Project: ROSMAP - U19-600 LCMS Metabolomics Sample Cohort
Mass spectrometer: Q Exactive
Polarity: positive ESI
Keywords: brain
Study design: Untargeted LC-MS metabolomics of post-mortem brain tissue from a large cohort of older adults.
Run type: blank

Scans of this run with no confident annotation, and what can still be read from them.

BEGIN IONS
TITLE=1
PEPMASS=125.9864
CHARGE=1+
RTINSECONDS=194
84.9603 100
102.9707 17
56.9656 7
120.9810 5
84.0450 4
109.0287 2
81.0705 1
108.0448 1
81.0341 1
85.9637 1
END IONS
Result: Reads as calcium adduct ion (CaC3H4NO2+). Estimated probability 0.65.

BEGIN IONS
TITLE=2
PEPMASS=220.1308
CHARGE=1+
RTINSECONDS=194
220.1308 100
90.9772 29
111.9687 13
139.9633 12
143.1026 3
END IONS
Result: Reads as inorganic or metal-containing ion. A better scan would help confirm this. Estimated probability 0.78.

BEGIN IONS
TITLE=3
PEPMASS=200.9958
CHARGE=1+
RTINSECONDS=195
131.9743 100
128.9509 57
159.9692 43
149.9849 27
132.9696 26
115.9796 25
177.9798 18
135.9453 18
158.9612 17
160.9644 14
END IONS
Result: Reads as inorganic or metal-containing ion. Estimated probability 0.80.

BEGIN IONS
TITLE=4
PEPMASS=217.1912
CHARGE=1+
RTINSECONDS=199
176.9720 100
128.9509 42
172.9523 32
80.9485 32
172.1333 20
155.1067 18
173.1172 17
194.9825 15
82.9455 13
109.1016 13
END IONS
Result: Ion formula probably C11H25N2O2+. Another ion of the same compound would help confirm this. Some main peaks are unassigned, so the spectrum may be mixed.

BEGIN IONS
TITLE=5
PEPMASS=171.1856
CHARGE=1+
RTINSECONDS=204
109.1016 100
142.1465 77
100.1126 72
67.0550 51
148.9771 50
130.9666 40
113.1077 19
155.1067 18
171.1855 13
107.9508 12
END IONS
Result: C10H23N2+; most likely C10H22N2 as [M+H]+. No structure assigned. Estimated probability 0.84.
Peaks:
  67.0550 C5H7+ (loss of C5H16N2)
  100.1126 C6H14N+ (loss of C4H9N)
  113.1077 C6H13N2+ (loss of C4H10)
  171.1855 C10H23N2+ (precursor)

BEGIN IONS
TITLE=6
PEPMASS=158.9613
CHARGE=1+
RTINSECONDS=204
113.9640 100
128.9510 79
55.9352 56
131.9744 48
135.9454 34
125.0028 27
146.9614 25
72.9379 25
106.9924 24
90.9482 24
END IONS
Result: Reads as inorganic or metal-containing ion. Estimated probability 0.80.

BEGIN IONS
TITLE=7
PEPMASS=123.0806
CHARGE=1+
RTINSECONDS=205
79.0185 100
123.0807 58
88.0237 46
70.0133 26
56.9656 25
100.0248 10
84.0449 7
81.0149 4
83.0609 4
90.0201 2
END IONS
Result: C8H11O+; most likely C8H10O as [M+H]+. No structure assigned.

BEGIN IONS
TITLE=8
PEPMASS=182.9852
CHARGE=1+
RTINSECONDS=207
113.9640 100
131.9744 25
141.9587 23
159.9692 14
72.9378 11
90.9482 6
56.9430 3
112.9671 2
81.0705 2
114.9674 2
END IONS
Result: Reads as inorganic or metal-containing ion. Estimated probability 0.80.

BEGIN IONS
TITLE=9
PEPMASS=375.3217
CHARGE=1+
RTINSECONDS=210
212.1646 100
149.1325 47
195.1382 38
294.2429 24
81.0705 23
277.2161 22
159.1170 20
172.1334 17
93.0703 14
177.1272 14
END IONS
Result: Tentative formulas, best first: C20H43N2O4+ (score 0.20, explains 68%).

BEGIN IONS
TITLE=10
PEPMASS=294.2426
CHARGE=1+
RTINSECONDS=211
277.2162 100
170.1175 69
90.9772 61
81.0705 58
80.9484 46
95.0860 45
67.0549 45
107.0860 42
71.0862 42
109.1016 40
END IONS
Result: Tentatively the lipid FA 18:3;O amide (C18H31NO2, [M+H]+). Estimated probability 0.82.
Peaks:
  67.0549 C5H7+
  71.0862 C5H11+
  81.0705 C6H9+
  95.0860 C7H11+ (loss of C11H21NO2)
  107.0860 C8H11+ (loss of C10H21NO2)
  109.1016 C8H13+ (loss of C10H19NO2)
  170.1175 C9H16NO2+ (loss of C9H16)
  277.2162 C18H29O2+ (loss of NH3)

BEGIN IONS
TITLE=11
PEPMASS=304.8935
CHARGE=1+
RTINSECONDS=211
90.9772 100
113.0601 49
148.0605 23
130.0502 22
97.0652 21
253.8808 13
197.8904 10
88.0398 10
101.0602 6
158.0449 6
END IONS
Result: Reads as inorganic or metal-containing ion. A better scan would help confirm this. Estimated probability 0.78.

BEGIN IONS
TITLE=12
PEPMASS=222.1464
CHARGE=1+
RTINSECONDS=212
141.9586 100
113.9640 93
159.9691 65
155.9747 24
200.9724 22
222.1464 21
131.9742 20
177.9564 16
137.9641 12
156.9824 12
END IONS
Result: Reads as inorganic or metal-containing ion. Estimated probability 0.80.

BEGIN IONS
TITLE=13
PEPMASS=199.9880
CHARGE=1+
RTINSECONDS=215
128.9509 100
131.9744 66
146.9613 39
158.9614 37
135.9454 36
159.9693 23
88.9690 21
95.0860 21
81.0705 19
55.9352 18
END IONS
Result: Reads as inorganic or metal-containing ion. Estimated probability 0.80.

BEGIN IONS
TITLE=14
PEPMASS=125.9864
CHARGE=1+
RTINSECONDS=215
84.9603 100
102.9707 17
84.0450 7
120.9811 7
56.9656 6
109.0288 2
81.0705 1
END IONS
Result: Reads as calcium adduct ion (CaC3H4NO2+). Estimated probability 0.65.

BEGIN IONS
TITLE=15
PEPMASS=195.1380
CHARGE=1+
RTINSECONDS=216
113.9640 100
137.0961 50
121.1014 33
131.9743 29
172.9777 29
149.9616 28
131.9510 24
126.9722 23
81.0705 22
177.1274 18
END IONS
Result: C12H19O2+; most likely C12H18O2 as [M+H]+. No structure assigned. Some main peaks are unassigned, so the spectrum may be mixed.
